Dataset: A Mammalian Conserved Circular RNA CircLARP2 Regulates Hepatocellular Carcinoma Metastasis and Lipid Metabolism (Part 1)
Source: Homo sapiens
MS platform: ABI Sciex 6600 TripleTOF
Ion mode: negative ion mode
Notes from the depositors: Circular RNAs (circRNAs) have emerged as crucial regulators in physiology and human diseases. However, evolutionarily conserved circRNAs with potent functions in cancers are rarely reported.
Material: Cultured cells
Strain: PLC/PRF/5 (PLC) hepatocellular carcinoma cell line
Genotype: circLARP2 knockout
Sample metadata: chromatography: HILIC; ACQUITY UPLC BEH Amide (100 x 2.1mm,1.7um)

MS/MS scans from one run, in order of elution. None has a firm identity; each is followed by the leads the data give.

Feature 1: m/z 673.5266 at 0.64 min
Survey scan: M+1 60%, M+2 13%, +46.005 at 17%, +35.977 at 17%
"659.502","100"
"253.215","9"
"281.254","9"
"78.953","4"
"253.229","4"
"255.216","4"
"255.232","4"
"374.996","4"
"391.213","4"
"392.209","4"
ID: Ion formula C37H74N2O6P-; adduct and structure open. This scan alone may not settle the call.

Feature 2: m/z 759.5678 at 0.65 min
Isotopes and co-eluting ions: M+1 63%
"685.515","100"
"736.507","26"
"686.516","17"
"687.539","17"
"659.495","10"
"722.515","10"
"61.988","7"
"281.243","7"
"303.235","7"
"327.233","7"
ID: Best ion formula, uncertain: C41H80N2O8P-.
Peak formulas, by exact mass: 303.235 C20H31O2-

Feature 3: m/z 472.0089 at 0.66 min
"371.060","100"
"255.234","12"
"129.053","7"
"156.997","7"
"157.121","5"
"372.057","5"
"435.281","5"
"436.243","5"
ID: Best ion formula, uncertain: C11H16N5O10P2S-.

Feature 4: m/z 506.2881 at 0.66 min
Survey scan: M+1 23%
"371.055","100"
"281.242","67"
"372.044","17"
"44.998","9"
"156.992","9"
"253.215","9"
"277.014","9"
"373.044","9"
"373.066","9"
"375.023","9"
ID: Ion formula C24H45NO8P-; adduct and structure open. This scan alone may not settle the call. Much of the strong signal is not assigned to this ion.

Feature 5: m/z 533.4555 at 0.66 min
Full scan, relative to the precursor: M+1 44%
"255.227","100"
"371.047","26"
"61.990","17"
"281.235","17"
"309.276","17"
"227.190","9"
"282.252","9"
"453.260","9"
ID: Best ion formula, uncertain: C34H61O4-. This scan alone may not settle the call. Much of the strong signal is not assigned to this ion.

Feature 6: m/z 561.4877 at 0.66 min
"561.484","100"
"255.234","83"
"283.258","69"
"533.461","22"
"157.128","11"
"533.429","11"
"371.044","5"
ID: Best ion formula, uncertain: C36H65O4-. This scan alone may not settle the call.
Peak formulas, by exact mass: 255.234 C16H31O2-; 533.461 C34H61O4- (C2H4 lost); 561.484 C36H65O4- (precursor)

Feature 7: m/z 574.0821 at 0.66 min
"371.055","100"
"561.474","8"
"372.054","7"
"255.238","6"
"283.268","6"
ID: Candidate ion formulas, none certain: C25H20NO15- (55% of fragment height).

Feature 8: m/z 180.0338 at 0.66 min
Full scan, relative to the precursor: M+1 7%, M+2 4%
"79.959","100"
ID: Best ion formula, uncertain: C5H10NO4S-.
Candidates for C5H11NO4S [M-H]-, with the chance of each: Acamprosate, CC(=O)NCCCS(=O)(=O)O (0.36); something else (0.64)

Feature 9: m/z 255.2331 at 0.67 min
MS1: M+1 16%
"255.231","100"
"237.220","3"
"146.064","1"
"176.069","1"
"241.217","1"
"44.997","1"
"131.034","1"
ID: Best ion formula, uncertain: C16H31O2-. May be an in-source fragment.
Peak formulas, by exact mass: 44.997 CHO2-; 237.220 C16H29O- (H2O lost); 241.217 C15H29O2- (CH2 lost); 255.231 C16H31O2- (precursor)

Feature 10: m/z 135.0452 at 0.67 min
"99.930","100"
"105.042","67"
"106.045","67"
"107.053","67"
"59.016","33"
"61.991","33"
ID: Best ion formula, uncertain: C8H7O2-. Much of the strong signal is not assigned to this ion.

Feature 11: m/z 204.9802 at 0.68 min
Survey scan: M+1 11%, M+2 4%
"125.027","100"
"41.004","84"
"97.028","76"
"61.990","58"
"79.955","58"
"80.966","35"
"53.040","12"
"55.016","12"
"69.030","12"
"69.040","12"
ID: Small ions: 53.040 C4H5-, 41.004 C2HO-.

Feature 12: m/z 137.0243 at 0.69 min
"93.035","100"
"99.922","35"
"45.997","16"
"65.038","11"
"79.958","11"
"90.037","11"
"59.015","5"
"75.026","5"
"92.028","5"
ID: Likely formula C7H6O3 ([M-H]-, ion C7H5O3-). Likely class: Benzene and substituted derivatives.
Candidates for C7H6O3 [M-H]-, with the chance of each: Salicylic acid, O=C(O)c1ccccc1O (0.30); 4-Hydroxybenzoic acid, O=C(O)c1ccc(O)cc1 (0.07); 3,4-Dihydroxybenzaldehyde, O=Cc1ccc(O)c(O)c1 (0.04); something else (0.59)
Peak formulas, by exact mass: 65.038 C5H5- (C2O3 lost); 93.035 C6H5O- (CO2 lost)

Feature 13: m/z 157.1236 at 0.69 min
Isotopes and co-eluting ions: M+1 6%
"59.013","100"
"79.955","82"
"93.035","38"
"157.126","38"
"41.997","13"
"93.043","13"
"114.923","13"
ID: Best ion formula, uncertain: C9H17O2-. This scan alone may not settle the call. Much of the strong signal is not assigned to this ion.

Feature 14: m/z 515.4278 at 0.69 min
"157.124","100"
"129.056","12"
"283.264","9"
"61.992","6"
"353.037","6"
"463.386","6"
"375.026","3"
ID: Best ion formula, uncertain: C30H59O6-. This scan alone may not settle the call.
Peak formulas, by exact mass: 129.056 C6H9O3-; 157.124 C9H17O2-; 283.264 C18H35O2-

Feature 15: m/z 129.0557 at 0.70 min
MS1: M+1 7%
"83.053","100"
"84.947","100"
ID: Best ion formula, uncertain: C6H9O3-. This scan alone may not settle the call.
